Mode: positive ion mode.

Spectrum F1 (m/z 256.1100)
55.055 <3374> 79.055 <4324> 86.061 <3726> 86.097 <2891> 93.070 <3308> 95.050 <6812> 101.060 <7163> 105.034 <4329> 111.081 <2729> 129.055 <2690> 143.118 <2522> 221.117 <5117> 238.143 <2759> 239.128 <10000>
By mass alone: 95.050 C6H7O+, 93.070 C7H9+, 86.097 C5H12N+, 86.061 C4H8NO+, 79.055 C6H7+, 55.055 C4H7+. Often a marker: 86.097 (leucine or isoleucine immonium); isomers are possible. Formula: undetermined. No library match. Retention 3.6 min.

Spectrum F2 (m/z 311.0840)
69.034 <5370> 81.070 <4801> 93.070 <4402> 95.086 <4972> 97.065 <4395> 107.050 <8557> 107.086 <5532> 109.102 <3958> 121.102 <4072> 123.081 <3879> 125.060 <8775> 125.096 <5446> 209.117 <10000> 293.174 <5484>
Tentatively Sulfadimethoxine, COc1cc(NS(=O)(=O)c2ccc(N)cc2)nc(OC)n1 or a related isomer (C12H14N4O4S, [M+H]+). A better scan would help confirm this. Retention 3.6 min.
Assigned peaks: 209.117 = C10H15N3O2+•; 125.096 = C8H13O+; 125.060 = C7H9O2+; 123.081 = C8H11O+; 121.102 = C9H13+; 109.102 = C8H13+; 107.086 = C8H11+; 107.050 = C7H7O+; 97.065 = C6H9O+; 95.086 = C7H11+; 93.070 = C7H9+; 81.070 = C6H9+; 69.034 = C4H5O+
Structure candidates for C12H14N4O4S [M+H]+, most likely first: Sulfadimethoxine, COc1cc(NS(=O)(=O)c2ccc(N)cc2)nc(OC)n1, p=27%; Sulfadoxine, COc1ncnc(NS(=O)(=O)c2ccc(N)cc2)c1OC, p=6%; sulphamoprine, COc1cc(OC)nc(NS(=O)(=O)c2ccc(N)cc2)n1, p=4%; something else, p=63%

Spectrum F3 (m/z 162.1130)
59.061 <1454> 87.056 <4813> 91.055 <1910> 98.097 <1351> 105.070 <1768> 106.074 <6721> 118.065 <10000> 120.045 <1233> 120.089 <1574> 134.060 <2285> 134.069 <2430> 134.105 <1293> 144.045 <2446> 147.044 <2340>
Composition C7H16NO3+; not identified further. Some main peaks are unassigned, so the spectrum may be mixed. Retention 3.6 min.

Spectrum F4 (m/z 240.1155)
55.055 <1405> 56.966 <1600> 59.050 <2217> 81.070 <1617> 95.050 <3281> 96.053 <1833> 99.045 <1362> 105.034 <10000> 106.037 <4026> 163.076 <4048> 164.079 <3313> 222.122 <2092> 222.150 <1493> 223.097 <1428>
By mass alone: 95.050 C6H7O+, 81.070 C6H9+, 59.050 C3H7O+, 55.055 C4H7+. Formula: undetermined. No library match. Retention 3.6 min.

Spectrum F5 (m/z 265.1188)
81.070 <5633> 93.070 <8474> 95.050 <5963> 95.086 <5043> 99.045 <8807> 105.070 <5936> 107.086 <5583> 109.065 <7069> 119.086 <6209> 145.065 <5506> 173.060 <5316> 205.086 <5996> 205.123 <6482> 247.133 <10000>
Composition C13H17N2O4+; not identified further. Class: Carboxylic acids and derivatives. A better scan would help confirm this. Retention 3.6 min.
Assigned peaks: 205.086 = C12H13O3+; 173.060 = C11H9O2+; 145.065 = C10H9O+; 119.086 = C9H11+; 109.065 = C7H9O+; 107.086 = C8H11+; 105.070 = C8H9+; 99.045 = C5H7O2+; 95.086 = C7H11+; 95.050 = C6H7O+; 93.070 = C7H9+; 81.070 = C6H9+

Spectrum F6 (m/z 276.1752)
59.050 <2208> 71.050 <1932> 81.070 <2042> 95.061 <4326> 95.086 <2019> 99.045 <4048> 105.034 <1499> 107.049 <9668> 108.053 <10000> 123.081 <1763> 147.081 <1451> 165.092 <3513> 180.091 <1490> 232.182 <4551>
Ion formula probably C20H22N+. The call may need more than this one scan. Some main peaks are unassigned, so the spectrum may be mixed. Retention 3.6 min.

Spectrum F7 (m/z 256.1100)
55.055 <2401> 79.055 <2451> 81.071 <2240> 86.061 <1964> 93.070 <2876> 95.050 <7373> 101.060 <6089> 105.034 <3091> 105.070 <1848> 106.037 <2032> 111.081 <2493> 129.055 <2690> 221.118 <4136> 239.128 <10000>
By mass alone: 105.070 C8H9+, 93.070 C7H9+, 86.061 C4H8NO+, 81.071 C6H9+, 79.055 C6H7+, 55.055 C4H7+. Formula: undetermined. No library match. Retention 3.6 min.

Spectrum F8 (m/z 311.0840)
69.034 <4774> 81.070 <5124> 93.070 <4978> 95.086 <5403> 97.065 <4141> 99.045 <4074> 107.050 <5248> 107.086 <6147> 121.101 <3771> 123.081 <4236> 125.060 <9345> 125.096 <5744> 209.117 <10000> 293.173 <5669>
Likely Sulfadimethoxine, COc1cc(NS(=O)(=O)c2ccc(N)cc2)nc(OC)n1 or a close isomer (C12H14N4O4S, [M+H]+). A better scan would help confirm this. Retention 3.6 min.
Assigned peaks: 209.117 = C10H15N3O2+•; 125.096 = C8H13O+; 125.060 = C7H9O2+; 123.081 = C8H11O+; 121.101 = C9H13+; 107.086 = C8H11+; 107.050 = C7H7O+; 99.045 = C5H7O2+; 97.065 = C6H9O+; 95.086 = C7H11+; 93.070 = C7H9+; 81.070 = C6H9+; 69.034 = C4H5O+
Structure candidates for C12H14N4O4S [M+H]+, most likely first: Sulfadimethoxine, COc1cc(NS(=O)(=O)c2ccc(N)cc2)nc(OC)n1, p=31%; Sulfadoxine, COc1ncnc(NS(=O)(=O)c2ccc(N)cc2)c1OC, p=6%; sulphamoprine, COc1cc(OC)nc(NS(=O)(=O)c2ccc(N)cc2)n1, p=5%; something else, p=58%

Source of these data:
Source given for the study: chemicals
Instrument: Q Exactive Plus
Material: phenylacetyl L-glutamine
Setting: Metal surface
Dose: 1 uM
Time: 45 min
Title: Swabbing Project Massive Documents data
Keywords: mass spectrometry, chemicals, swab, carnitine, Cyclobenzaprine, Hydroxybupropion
